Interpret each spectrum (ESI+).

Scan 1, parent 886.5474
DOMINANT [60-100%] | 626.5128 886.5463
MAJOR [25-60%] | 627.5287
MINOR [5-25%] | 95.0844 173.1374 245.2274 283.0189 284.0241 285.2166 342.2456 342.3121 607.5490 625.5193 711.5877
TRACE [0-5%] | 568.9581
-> Probably PI 38:5, C47H81O13P, as [M+H]+. The selected precursor is its M+1 isotope peak. (p = 0.71). RT = 7.1 min

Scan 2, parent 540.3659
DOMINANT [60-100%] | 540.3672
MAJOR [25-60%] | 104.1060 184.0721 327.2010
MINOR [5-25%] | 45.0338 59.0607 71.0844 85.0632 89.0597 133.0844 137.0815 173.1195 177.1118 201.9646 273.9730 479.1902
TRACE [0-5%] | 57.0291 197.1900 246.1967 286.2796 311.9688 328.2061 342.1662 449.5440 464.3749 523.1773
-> Best ion formula, uncertain: C26H55NO8P+. (p = 0.60). RT = 6.5 min.
Peaks:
  45.0338 = C2H5O+
  71.0844 = C5H11+
  89.0597 = C4H9O2+
  104.1060 = C5H14NO+
  137.0815 = C5H13O4+
  173.1195 = C12H15N+•
  177.1118 = C8H17O4+
  184.0721 = C5H15NO4P+
  197.1900 = C13H25O+
  540.3672 = C26H55NO8P+ (precursor)

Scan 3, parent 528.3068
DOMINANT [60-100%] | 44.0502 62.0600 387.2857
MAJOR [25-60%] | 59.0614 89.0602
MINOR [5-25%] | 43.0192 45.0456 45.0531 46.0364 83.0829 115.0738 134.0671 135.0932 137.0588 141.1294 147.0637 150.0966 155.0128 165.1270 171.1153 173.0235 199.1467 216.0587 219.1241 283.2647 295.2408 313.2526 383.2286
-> Mass differences fit C2H8NO4P to 387.2857. Low-mass fragments fit 89.0602 C4H9O2+, 62.0600 C2H8NO+, 59.0614 C2H7N2+, 44.0502 C2H6N+. Possible markers: 89.0602 (polyethylene glycol unit). No confident formula. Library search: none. RT = 6.5 min

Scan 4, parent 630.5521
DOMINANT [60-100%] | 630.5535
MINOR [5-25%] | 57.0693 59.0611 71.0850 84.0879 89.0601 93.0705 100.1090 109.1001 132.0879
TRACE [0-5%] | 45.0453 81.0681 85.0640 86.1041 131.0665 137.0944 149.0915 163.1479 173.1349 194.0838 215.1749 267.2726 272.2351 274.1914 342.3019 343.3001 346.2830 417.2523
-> Low-mass fragments fit 163.1479 C12H19+, 149.0915 C5H13N2O3+, 93.0705 C7H9+, 89.0601 C4H9O2+, 71.0850 C5H11+, 59.0611 C2H7N2+, 57.0693 C4H9+. Possible markers: 89.0601 (polyethylene glycol unit). No confident formula. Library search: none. RT = 7.0 min

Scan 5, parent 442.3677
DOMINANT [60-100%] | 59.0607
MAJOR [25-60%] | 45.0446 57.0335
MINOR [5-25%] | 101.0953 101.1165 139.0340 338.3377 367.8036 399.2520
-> Low-mass fragments fit 59.0607 C2H7N2+, 57.0335 C3H5O+. No confident formula. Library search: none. RT = 6.8 min

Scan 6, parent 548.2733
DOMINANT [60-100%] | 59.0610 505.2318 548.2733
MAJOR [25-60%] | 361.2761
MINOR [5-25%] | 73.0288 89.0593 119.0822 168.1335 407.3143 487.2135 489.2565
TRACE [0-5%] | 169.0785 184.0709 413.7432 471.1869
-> Low-mass fragments fit 89.0593 C4H9O2+, 73.0288 C3H5O2+, 59.0610 C2H7N2+. No confident formula. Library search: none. RT = 6.5 min

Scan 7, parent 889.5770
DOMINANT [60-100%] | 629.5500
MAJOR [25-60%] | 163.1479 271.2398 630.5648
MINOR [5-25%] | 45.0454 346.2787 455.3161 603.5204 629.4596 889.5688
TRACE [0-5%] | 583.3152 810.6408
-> Likely formula C47H85O13P ([M+H]+, ion C47H86O13P+). (p = 0.77). RT = 7.0 min.
Peaks:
  163.1479 = C12H19+
  271.2398 = C20H31+
  603.5204 = C35H71O7+
  629.4596 = C35H65O9+
  629.5500 = C41H73O4+
  889.5688 = C47H86O13P+ (precursor)

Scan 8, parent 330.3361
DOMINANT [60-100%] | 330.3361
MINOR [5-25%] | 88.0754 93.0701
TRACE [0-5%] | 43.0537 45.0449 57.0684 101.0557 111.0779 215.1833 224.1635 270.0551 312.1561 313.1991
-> Low-mass fragments fit 93.0701 C7H9+, 88.0754 C4H10NO+, 43.0537 C3H7+. No confident formula. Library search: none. RT = 7.0 min

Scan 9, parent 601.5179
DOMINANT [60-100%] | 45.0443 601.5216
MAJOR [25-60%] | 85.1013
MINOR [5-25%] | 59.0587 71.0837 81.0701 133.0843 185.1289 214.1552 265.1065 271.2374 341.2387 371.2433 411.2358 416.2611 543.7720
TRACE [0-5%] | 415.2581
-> Low-mass fragments fit 85.1013 C6H13+, 81.0701 C6H9+. No confident formula. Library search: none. RT = 7.1 min

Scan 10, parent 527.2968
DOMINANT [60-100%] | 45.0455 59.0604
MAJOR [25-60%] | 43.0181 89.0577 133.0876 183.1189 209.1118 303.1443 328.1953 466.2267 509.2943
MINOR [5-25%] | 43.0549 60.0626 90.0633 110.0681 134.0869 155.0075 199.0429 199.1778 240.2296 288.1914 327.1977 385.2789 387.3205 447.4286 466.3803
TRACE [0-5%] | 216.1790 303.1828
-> Low-mass fragments fit 59.0604 C2H7N2+, 43.0549 C3H7+, 43.0181 C2H3O+. No confident formula. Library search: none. RT = 6.5 min

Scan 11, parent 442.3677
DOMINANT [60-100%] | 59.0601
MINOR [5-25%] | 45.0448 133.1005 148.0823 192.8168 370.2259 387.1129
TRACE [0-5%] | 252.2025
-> Low-mass fragments fit 133.1005 C10H13+, 59.0601 C2H7N2+. No confident formula. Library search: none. RT = 7.6 min

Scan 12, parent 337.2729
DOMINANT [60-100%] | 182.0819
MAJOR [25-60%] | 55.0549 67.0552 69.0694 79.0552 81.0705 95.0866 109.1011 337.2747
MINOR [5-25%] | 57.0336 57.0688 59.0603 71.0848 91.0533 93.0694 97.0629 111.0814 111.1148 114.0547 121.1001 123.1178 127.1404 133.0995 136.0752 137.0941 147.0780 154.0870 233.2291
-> The ion is C21H37O3+. (p = 0.95). RT = 6.6 min.
Peaks:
  55.0549 = C4H7+
  57.0336 = C3H5O+
  57.0688 = C4H9+
  67.0552 = C5H7+
  69.0694 = C5H9+
  71.0848 = C5H11+
  79.0552 = C6H7+
  81.0705 = C6H9+
  91.0533 = C7H7+
  93.0694 = C7H9+
  95.0866 = C7H11+
  109.1011 = C8H13+
  111.0814 = C7H11O+
  121.1001 = C9H13+
  123.1178 = C9H15+
  337.2747 = C21H37O3+ (precursor)

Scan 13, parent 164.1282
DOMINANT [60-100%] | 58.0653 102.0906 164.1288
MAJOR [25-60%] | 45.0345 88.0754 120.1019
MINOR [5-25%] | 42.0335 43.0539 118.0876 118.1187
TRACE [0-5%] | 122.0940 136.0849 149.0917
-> [M]+ of C7H18NO3, probably tris(2-hydroxyethyl)-methylazanium, C[N+](CCO)(CCO)CCO. (p = 0.73). RT = 6.8 min.
Candidates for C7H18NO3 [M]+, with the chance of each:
  tris(2-hydroxyethyl)-methylazanium, C[N+](CCO)(CCO)CCO 0.73
  not listed 0.27
Peaks:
  42.0335 = C2H4N+ (C5H14O3 lost)
  43.0539 = C3H7+ (C4H11NO3 lost)
  45.0345 = C2H5O+ (C5H13NO2 lost)
  58.0653 = C3H8N+ (C4H10O3 lost)
  88.0754 = C4H10NO+ (C3H8O2 lost)
  102.0906 = C5H12NO+ (C2H6O2 lost)
  120.1019 = C5H14NO2+ (C2H4O lost)
  164.1288 = C7H18NO3+ (precursor)

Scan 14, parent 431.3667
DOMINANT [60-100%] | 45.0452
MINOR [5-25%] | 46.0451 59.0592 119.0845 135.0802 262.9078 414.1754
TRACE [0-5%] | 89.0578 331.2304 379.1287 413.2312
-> Low-mass fragments fit 59.0592 C2H7N2+. Tentative formulas, best first: C27H47N2O2+ (score 0.12, explains 47%). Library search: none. RT = 7.1 min

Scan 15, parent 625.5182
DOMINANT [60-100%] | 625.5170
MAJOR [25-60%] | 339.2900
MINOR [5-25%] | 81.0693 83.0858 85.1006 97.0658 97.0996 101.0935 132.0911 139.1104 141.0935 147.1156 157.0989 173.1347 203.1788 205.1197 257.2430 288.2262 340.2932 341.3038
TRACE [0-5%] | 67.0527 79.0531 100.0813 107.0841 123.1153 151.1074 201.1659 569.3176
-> Low-mass fragments fit 97.0658 C6H9O+, 85.1006 C6H13+, 83.0858 C6H11+, 81.0693 C6H9+. No confident formula. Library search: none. RT = 6.9 min

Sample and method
Organism: Homo sapiens
Acquired on: 6545 Q-TOF LC/MS
This injection: dose: 2 uL injection
Project: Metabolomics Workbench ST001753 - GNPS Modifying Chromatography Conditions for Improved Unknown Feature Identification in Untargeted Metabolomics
